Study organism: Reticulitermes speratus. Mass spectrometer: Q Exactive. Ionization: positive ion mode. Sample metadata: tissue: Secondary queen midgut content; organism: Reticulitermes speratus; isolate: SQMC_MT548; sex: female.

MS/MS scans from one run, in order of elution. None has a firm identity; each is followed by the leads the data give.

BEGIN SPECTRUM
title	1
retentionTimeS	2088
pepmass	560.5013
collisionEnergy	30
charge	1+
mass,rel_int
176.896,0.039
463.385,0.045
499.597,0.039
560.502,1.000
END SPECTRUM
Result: The ion is C34H67NNaO3+. This ion alone may not settle the call.

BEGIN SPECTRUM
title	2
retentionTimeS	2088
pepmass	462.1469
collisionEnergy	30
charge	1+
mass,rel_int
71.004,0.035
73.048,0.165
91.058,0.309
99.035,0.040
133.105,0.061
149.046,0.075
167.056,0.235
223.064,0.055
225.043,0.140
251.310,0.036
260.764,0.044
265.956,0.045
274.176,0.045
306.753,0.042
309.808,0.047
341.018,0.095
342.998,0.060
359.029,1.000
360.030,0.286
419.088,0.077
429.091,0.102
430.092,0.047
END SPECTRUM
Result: Reads as siloxane background ion.

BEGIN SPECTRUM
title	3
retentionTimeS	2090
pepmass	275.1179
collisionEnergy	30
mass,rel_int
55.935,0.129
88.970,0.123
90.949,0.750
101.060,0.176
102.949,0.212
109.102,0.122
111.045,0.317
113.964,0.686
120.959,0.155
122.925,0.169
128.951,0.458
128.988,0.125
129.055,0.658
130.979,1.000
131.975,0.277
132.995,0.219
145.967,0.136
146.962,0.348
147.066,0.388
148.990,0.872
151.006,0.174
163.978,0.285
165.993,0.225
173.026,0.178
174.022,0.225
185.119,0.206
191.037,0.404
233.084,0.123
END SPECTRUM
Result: Likely iron adduct ion: FeC11H25NO3+.

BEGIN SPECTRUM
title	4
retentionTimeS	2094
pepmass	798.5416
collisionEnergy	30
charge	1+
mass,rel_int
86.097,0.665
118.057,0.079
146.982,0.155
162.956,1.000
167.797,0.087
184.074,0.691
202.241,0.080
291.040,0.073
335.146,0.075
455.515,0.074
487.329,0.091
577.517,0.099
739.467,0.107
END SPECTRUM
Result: Ion C42H82KNO8P+, likely [M+K]+ of C42H82NO8P; structure open. Likely class: Glycerophospholipids.
Fragment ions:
- 86.097 C5H12N+
- 162.956 C2H5KO4P+
- 291.040 C9H17KO6P+

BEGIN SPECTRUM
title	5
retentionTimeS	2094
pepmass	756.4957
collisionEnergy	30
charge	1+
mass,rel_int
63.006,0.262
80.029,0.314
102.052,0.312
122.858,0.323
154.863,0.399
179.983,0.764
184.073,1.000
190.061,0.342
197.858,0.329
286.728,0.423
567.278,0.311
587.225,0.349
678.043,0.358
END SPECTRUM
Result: Tentative composition C39H76KNO8P+. This ion alone may not settle the call. Much of the strong signal is not assigned to this ion.

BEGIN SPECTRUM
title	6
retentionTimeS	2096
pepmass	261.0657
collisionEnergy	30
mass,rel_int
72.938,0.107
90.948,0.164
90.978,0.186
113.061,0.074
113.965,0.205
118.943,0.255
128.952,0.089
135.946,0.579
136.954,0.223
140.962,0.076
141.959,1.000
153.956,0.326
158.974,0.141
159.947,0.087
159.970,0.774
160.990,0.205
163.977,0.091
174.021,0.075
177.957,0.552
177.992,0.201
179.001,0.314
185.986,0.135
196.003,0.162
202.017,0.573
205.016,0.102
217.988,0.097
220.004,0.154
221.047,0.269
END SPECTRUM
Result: Likely iron adduct ion: FeC9H19NO4+.

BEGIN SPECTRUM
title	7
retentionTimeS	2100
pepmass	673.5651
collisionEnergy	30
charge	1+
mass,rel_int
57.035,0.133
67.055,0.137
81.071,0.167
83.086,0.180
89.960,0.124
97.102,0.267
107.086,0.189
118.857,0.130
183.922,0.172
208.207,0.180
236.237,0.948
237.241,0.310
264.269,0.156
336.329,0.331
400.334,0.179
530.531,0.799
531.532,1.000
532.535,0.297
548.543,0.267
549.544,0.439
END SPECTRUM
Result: Ion C38H78N2O5P+, likely [M+H]+ of C38H77N2O5P; structure open. A better scan would help confirm this.
Fragment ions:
- 67.055 C5H7+
- 81.071 C6H9+
- 83.086 C6H11+
- 97.102 C7H13+
- 107.086 C8H11+
- 208.207 C14H26N+
- 236.237 C16H30N+
- 264.269 C18H34N+
- 530.531 C36H68NO+ (loss of C2H10NO4P)
- 548.543 C36H70NO2+ (loss of C2H8NO3P)
Chance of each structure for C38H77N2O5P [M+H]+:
- CCCCCCCCCCCC=CC(O)C(COP(=O)(O)CCN)NC(=O)CCCCCCCCCCCCCCCCCCC (in silico): 0.11
- none of these: 0.89

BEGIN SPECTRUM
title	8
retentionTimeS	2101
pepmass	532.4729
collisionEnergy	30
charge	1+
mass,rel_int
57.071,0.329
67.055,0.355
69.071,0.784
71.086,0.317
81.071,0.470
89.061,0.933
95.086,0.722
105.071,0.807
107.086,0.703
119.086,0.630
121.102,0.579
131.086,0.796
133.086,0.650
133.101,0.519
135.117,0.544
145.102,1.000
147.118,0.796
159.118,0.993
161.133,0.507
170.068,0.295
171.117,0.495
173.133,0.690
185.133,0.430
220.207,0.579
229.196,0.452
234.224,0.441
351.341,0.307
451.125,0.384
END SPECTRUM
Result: Tentative composition C34H62NO3+.
Fragment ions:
- 57.071 C4H9+
- 67.055 C5H7+
- 69.071 C5H9+
- 71.086 C5H11+
- 81.071 C6H9+
- 95.086 C7H11+
- 105.071 C8H9+
- 107.086 C8H11+
- 119.086 C9H11+
- 121.102 C9H13+
- 131.086 C10H11+
- 133.101 C10H13+
- 135.117 C10H15+
- 145.102 C11H13+
- 147.118 C11H15+
- 159.118 C12H15+
- 161.133 C12H17+
- 171.117 C13H15+
- 173.133 C13H17+
- 185.133 C14H17+
- 220.207 C15H26N+
- 229.196 C17H25+

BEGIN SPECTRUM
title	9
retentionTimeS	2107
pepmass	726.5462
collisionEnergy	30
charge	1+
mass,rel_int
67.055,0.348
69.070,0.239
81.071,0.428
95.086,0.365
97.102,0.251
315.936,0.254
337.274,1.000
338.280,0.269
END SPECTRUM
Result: Formula: undetermined. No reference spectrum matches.

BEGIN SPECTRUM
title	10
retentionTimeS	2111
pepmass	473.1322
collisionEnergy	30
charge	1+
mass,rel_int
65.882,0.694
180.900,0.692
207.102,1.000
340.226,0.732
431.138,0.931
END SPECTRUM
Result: Tentative composition C21H26KN2O8+. This ion alone may not settle the call. Much of the strong signal is not assigned to this ion.

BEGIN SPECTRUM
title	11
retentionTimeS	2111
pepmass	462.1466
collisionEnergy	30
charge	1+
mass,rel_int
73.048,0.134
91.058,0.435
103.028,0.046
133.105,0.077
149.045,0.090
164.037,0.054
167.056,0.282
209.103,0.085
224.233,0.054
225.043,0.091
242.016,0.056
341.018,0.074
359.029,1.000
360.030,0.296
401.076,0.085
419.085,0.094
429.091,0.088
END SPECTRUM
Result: Reads as siloxane background ion.

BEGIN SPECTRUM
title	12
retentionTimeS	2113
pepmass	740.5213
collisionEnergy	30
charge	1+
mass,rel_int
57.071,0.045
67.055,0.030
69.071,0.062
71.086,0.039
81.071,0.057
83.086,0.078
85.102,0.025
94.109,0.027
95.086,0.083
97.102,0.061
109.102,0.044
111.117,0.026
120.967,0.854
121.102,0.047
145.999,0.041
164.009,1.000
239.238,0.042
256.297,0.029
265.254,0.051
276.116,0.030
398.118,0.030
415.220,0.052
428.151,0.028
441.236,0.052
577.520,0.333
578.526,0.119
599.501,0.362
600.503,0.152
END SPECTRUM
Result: Ion C39H76NNaO8P+, likely [M+Na]+ of C39H76NO8P; structure open. Likely class: Glycerophospholipids.
Fragment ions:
- 57.071 C4H9+
- 69.071 C5H9+
- 81.071 C6H9+
- 83.086 C6H11+
- 95.086 C7H11+
- 97.102 C7H13+
- 109.102 C8H13+
- 121.102 C9H13+
- 145.999 C2H6NNaO3P+
- 164.009 C2H8NNaO4P+
- 239.238 C16H31O+
- 265.254 C18H33O+
- 577.520 C37H69O4+ (loss of C2H7NNaO4P)

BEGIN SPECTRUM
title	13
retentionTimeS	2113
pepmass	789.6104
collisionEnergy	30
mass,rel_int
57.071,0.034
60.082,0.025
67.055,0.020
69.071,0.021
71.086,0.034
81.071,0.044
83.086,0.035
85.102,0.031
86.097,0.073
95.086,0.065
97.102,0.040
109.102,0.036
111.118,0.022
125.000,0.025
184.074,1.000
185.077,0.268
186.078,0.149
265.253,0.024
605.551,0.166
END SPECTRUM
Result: A weak lead: PE 38:2, C43H82NO8P, [M+NH4]+. This ion alone may not settle the call.
Fragment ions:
- 81.071 C6H9+
- 86.097 C5H12N+
- 95.086 C7H11+
- 97.102 C7H13+
- 184.074 C5H15NO4P+
- 605.551 C39H73O4+ (loss of C4H13N2O4P)

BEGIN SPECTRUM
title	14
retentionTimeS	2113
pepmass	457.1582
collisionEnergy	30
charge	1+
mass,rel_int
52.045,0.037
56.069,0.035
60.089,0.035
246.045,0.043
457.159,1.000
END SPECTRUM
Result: The ion is C21H26N2NaO8+. This ion alone may not settle the call.

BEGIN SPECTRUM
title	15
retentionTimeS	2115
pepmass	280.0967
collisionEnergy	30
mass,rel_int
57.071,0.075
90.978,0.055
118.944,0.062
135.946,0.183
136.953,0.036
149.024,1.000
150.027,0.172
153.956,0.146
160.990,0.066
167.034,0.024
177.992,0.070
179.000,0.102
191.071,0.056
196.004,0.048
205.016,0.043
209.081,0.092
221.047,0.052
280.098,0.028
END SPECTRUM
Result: Formula candidates: C17H14NO3+, score 0.53. The first would be C17H13NO3 as [M+H]+. Assuming C17H14NO3+: fragment formulas: 191.071 C11H11O3+, 149.024 C8H5O3+. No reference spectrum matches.

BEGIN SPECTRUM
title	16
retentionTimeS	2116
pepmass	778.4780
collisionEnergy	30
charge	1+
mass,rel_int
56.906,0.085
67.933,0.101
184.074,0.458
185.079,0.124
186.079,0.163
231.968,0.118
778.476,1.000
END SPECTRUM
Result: Tentative composition C39H75KNNaO8P+. This ion alone may not settle the call.

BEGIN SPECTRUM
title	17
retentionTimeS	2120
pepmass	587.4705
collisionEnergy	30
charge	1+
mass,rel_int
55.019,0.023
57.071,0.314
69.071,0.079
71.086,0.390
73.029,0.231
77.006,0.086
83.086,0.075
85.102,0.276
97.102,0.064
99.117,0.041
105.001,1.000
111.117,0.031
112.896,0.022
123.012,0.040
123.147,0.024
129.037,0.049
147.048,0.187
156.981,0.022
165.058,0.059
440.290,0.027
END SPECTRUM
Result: Tentative composition C34H67O5S+.
Fragment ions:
- 57.071 C4H9+
- 69.071 C5H9+
- 71.086 C5H11+
- 73.029 C3H5O2+
- 77.006 C2H5OS+
- 83.086 C6H11+
- 85.102 C6H13+
- 97.102 C7H13+
- 99.117 C7H15+
- 105.001 C3H5O2S+
- 129.037 C6H9OS+
- 147.048 C6H11O2S+
- 165.058 C6H13O3S+
Chance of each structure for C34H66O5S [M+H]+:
- CCCCCCCCCCCCCCOC(=O)CC[S+]([O-])CCC(=O)OCCCCCCCCCCCCCC (in silico): 0.15
- none of these: 0.85

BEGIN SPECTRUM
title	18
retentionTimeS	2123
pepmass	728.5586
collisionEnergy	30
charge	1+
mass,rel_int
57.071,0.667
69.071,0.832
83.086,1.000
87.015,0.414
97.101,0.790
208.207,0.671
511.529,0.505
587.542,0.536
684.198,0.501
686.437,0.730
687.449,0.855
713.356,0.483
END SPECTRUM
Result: Probably PE 36:1, C41H80NO8P, as [M+H-H2O]+.
Fragment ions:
- 57.071 C4H9+
- 69.071 C5H9+
- 83.086 C6H11+
- 97.101 C7H13+
- 208.207 C14H26N+
- 587.542 C39H71O3+ (loss of C2H8NO4P)

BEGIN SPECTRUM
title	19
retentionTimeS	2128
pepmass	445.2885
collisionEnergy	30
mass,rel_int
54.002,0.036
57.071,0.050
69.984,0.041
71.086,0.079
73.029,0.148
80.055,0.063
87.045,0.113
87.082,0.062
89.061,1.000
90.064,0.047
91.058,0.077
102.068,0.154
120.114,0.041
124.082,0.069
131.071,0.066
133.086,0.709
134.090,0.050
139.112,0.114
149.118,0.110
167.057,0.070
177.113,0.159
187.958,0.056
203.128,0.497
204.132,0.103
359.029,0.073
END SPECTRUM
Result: Formula: undetermined. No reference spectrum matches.
